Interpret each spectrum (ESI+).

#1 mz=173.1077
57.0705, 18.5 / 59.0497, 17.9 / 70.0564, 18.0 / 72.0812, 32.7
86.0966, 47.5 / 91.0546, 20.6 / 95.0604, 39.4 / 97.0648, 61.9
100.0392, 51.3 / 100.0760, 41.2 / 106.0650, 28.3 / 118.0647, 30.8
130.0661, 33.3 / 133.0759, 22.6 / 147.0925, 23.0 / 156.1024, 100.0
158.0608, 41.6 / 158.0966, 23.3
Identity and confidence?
Best ion formula, uncertain: C11H13N2+. This scan alone may not settle the call. Much of the strong signal is not assigned to this ion. RT = 1.8 min

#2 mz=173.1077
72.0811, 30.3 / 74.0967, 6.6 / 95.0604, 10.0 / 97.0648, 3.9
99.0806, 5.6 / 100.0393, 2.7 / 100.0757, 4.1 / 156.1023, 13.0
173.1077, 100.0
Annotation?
Best ion formula, uncertain: C11H13N2+. This scan alone may not settle the call. RT = 1.8 min

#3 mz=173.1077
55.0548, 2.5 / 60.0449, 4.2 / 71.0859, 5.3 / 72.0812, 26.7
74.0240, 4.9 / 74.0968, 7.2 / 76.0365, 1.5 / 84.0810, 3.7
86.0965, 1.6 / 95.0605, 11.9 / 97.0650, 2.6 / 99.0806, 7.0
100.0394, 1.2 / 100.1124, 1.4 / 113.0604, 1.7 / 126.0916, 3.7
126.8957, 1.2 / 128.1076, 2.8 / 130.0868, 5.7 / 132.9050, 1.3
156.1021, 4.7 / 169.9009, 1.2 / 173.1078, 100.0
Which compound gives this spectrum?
Best ion formula, uncertain: C11H13N2+. RT = 1.8 min

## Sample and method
Species: Homo sapiens
MS platform: Q Exactive
Treatment: hydrogen peroxide bleaching
Method: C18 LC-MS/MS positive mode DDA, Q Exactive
Material: tooth crown (enamel and dentin)
Dataset: phase 3 300 human teeth samples
